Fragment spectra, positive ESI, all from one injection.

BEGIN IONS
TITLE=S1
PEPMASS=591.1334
85.0290 6 C4H5O2+
295.0597 15 C17H11O5+
297.0754 46 C17H13O5+
311.0537 5 C17H11O6+
313.0703 100 C17H13O6+
323.0538 4
339.0497 6 C18H11O7+
340.0574 4
341.0651 7 C18H13O7+
357.0602 55 C18H13O8+
359.0757 10 C18H15O8+
379.0805 8 C21H15O7+
393.0965 18 C22H17O7+
397.0915 45 C21H17O8+
411.1076 21 C22H19O8+
423.1087 4 C23H19O8+
429.1182 97 C22H21O9+
445.0737 36
459.1283 6 C23H23O10+
467.0952 5
485.1100 4 C24H21O11+
503.1185 18 C24H23O12+
591.1318 24 C27H27O15+ (precursor)
END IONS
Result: Ion formula probably C27H27O15+. Confidence 0.57. RT = 308 s

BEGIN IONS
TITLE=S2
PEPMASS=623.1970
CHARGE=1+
297.0755 55 C17H13O5+
323.0544 5 C18H11O6+
379.0807 7
393.0965 9
397.0915 100 C21H17O8+
411.1071 31 C22H19O8+
429.1177 31 C22H21O9+
443.1342 4 C23H23O9+
461.1440 87 C23H25O10+
END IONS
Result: C29H35O15+; most likely C29H34O15 as [M+H]+. No structure assigned. Confidence 0.74. RT = 309 s

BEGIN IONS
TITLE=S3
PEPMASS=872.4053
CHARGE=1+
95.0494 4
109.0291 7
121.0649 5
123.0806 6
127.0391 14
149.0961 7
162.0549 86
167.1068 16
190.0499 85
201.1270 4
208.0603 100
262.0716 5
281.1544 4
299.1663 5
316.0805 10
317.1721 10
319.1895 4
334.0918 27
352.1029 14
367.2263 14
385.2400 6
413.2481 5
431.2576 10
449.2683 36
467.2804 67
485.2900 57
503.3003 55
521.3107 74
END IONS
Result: By mass alone: 127.0391 C6H7O3+, 123.0806 C8H11O+, 109.0291 C6H5O2+. RT = 310 s

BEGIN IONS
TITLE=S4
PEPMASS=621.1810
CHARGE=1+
271.0600 7 C15H11O5+
283.0597 7 C16H11O5+
313.0705 17 C17H13O6+
395.1184 4
421.0914 4
439.1020 18 C23H19O9+
457.1125 22 C23H21O10+
475.1233 100 C23H23O11+
621.1807 15 C29H33O15+ (precursor)
END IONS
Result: Tentatively CC(=O)OCC1OC(c2c(O)cc(O)c3c(=O)cc(-c4ccc(O)cc4)oc23)C(O)C(O)C1OC1OC(C)C(O)C(O)C1O or a related isomer (C29H32O15, [M+H]+). Class: Flavonoids. Confidence 0.51. RT = 312 s

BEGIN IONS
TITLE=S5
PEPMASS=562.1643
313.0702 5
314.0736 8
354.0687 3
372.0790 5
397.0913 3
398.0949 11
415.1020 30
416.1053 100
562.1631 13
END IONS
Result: Composition C27H29O13+; not identified further. The selected precursor is its M+1 isotope peak. RT = 313 s

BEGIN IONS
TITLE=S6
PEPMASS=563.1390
297.0398 21 C16H9O6+
297.0754 4
313.0702 5 C17H13O6+
315.0493 22 C16H11O7+
339.0861 3
381.0964 9 C21H17O7+
383.1121 14 C21H19O7+
399.1061 9 C21H19O8+
401.0835 18
401.1234 100 C21H21O8+
415.1020 4
416.1053 6
417.1155 58
END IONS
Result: Ion formula probably C26H27O14+. Confidence 0.61. RT = 313 s

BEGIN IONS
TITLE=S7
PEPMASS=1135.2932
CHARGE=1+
85.0288 3
271.0606 4 C15H11O5+
283.0598 20 C16H11O5+
297.0751 34 C17H13O5+
311.0547 14 C17H11O6+
323.0556 3
325.0690 5
337.0702 7 C19H13O6+
339.0494 4 C18H11O7+
343.0808 100 C18H15O7+
355.0804 5 C19H15O7+
357.0602 4 C18H13O8+
381.0973 15 C21H17O7+
385.0919 4
399.1069 54 C21H19O8+
411.0706 80 C21H15O9+
429.0808 27 C21H17O10+
557.1279 4
707.1404 11
809.1675 12
811.1836 4 C42H35O17+
827.1804 60 C42H35O18+
973.2402 28 C48H45O22+
END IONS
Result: Ion formula probably C54H55O27+. Confidence 0.54. RT = 313 s

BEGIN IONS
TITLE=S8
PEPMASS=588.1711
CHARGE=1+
271.0603 3
295.0588 4
299.0539 5 C16H11O6+
313.0709 15 C17H13O6+
352.0811 4 C19H14NO6+
378.0971 3
380.0761 24 C20H14NO7+
398.0862 5 C20H16NO8+
406.0915 3
424.1013 11 C22H18NO8+
442.1131 100 C22H20NO9+
END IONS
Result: Ion formula probably C28H30NO13+. Confidence 0.66. RT = 313 s

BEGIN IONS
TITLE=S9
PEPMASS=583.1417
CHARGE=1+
55.0246 2
55.9817 2
57.9875 2
58.0879 2
86.9438 3
97.9628 3
98.9569 3
137.0598 3 C8H9O2+
167.0699 4 C9H11O3+
177.0550 8 C10H9O3+
195.1181 3
215.7933 3
251.9914 3
314.1002 3 C14H18O8+•
375.0444 3
437.0847 13 C21H18NaO9+
477.8418 3
481.1112 4
583.1420 100 C27H28NaO13+ (precursor)
END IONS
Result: Ion formula probably C27H28NaO13+. Confidence 0.79. RT = 314 s.
Structure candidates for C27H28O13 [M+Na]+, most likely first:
- cassiaoccidentalin A, CC1OC(c2c(O)cc3oc(-c4ccc(O)cc4)cc(=O)c3c2O)C(OC2OC(C)C(O)C(O)C2O)C(=O)C1O (0.13)
- CC1OC(c2c(O)cc(O)c3c(=O)cc(-c4ccc(O)cc4)oc23)C(OC2OC(C)C(O)C(O)C2O)C(=O)C1O (0.06)
- Apimaysin, CC1OC(c2c(O)cc3oc(-c4ccc(O)cc4)cc(=O)c3c2O)C(OC2OC(C)C(O)C(O)C2O)C(O)C1=O (0.06)
- not listed (0.75)

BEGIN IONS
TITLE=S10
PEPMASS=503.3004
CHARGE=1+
95.0497 5 C6H7O+
95.0860 7 C7H11+
121.0650 5 C8H9O+
121.1011 7 C9H13+
123.0806 14 C8H11O+
149.0958 16 C10H13O+
167.1066 36 C10H15O2+
199.1117 18 C14H15O+
281.1535 20 C19H21O2+
283.1690 8 C19H23O2+
297.0755 35
299.1641 9 C19H23O3+
301.1801 5 C19H25O3+
309.1841 11 C21H25O2+
317.1742 37 C19H25O4+
323.0552 19
327.1942 8 C21H27O3+
341.0650 52
355.1911 7 C22H27O4+
367.2268 7 C24H31O3+
385.2373 18 C24H33O4+
425.2699 6 C27H37O4+
427.2455 9
431.2591 8 C29H35O3+
449.2684 22 C29H37O4+
467.2792 58 C29H39O5+
485.2881 20 C29H41O6+
503.3010 100 C29H43O7+ (precursor)
END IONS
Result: Ion formula probably C29H43O7+. Confidence 0.66. RT = 316 s

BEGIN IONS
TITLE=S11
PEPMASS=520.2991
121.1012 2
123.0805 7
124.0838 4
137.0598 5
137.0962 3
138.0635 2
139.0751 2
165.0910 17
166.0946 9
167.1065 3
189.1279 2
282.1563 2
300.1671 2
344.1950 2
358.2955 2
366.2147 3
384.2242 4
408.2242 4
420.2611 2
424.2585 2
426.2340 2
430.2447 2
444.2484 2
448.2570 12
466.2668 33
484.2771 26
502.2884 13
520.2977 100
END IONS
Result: Composition C29H43O8+; not identified further. The selected precursor is its M+1 isotope peak. RT = 316 s

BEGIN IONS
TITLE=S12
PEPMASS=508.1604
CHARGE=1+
70.0658 5 C4H8N+
168.1017 5 C9H14NO2+
170.0809 5 C8H12NO3+
194.0811 48 C10H12NO3+
212.0916 76 C10H14NO4+
297.0754 7 C17H13O5+
508.1600 100 C27H26NO9+ (precursor)
END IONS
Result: Ion formula probably C27H26NO9+. Confidence 0.51. RT = 317 s

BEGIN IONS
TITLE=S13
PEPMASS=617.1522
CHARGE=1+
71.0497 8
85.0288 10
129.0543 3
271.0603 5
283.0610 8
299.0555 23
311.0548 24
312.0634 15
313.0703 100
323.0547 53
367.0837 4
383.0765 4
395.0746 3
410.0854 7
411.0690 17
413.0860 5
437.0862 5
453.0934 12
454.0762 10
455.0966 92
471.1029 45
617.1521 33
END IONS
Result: By mass alone: 85.0288 C4H5O2+, 71.0497 C4H7O+. RT = 318 s

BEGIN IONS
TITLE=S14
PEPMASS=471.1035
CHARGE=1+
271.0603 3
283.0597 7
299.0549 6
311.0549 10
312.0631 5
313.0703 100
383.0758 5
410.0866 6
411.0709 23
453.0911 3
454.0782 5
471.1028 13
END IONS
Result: Tentative formulas, best first: C22H19N2O10+, score 0.76; C14H25N4O10P2+, score 0.11; C14H23N4O12S+, score 0.09. If C22H19N2O10+: fragments: 454.0782 C22H16NO10+, 411.0709 C21H15O9+, 410.0866 C21H16NO8+, 383.0758 C20H15O8+, 313.0703 C17H13O6+, 311.0549 C17H11O6+, 299.0549 C16H11O6+, 283.0597 C16H11O5+. RT = 319 s

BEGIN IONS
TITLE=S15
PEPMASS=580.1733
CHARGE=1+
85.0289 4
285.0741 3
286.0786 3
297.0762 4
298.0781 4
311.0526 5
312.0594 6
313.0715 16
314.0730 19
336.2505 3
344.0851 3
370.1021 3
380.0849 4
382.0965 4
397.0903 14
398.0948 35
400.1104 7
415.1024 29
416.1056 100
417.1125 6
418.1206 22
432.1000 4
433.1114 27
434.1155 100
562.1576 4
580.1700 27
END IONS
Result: Losses from the precursor: C6H10O4 to 434.1155, C6H10O5 to 418.1206. RT = 319 s

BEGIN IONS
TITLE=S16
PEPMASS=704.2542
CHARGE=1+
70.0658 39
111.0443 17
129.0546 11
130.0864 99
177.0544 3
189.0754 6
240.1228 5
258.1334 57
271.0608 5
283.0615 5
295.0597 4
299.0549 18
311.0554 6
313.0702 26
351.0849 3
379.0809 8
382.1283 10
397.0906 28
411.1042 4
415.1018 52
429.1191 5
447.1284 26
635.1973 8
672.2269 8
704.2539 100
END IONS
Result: Tentative formulas, best first: C34H42NO15+, score 0.66. If C34H42NO15+: assigned ions: 672.2269 C33H38NO14+, 635.1973 C30H35O15+, 447.1284 C22H23O10+, 429.1191 C22H21O9+, 415.1018 C21H19O9+, 397.0906 C21H17O8+, 382.1283 C21H20NO6+, 379.0809 C21H15O7+, 313.0702 C17H13O6+, 311.0554 C17H11O6+, 299.0549 C16H11O6+, 283.0615 C16H11O5+, 271.0608 C15H11O5+, 258.1334 C12H20NO5+, 240.1228 C12H18NO4+, 189.0754 C8H13O5+, 129.0546 C6H9O3+, 111.0443 C6H7O2+. RT = 320 s

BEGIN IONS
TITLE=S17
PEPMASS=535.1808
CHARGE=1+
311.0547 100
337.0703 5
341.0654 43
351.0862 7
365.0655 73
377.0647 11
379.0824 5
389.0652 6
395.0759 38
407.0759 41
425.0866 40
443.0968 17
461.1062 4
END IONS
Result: Ion formula probably C26H31O12+. A better scan would help confirm this. Much of the strong signal is not assigned to this ion. RT = 320 s

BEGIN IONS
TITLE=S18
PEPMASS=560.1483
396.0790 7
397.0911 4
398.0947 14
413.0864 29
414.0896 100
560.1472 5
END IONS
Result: Ion formula probably C27H27O13+. The selected precursor is its M+1 isotope peak. RT = 321 s

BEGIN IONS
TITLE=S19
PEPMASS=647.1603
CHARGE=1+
129.0548 6 C6H9O3+
271.0599 3
295.0599 4
313.0703 14 C17H13O6+
353.0650 7 C19H13O7+
371.0757 8 C19H15O8+
397.0915 15 C21H17O8+
415.1021 100 C21H19O9+
END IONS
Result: C30H31O16+; most likely C30H30O16 as [M+H]+. No structure assigned. Class: Flavonoids. Confidence 0.88. RT = 325 s

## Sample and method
Species: Ctenodon viscidulus
Instrument: Orbitrap Fusion
Sample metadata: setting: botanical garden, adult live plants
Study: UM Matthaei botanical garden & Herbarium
